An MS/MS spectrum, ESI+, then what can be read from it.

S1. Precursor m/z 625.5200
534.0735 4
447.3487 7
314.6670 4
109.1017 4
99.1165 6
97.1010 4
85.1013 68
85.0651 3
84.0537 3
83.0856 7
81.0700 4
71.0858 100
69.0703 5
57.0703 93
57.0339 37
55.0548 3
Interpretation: By mass alone: 99.1165 C7H15+, 85.1013 C6H13+, 83.0856 C6H11+, 71.0858 C5H11+, 57.0703 C4H9+, 57.0339 C3H5O+. Candidate ion formulas, none certain: C41H69O4+ (score 0.37, explains 90%). Observed at 7.0 min.

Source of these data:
Source given for the study: environmental samples
Mass spectrometer: Q Exactive
Study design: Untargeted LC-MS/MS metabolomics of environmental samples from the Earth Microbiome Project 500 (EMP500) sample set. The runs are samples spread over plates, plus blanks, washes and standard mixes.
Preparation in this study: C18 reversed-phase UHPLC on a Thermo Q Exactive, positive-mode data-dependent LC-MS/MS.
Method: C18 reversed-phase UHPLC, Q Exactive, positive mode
Dataset: EMP 500 Metabolomics
Tags: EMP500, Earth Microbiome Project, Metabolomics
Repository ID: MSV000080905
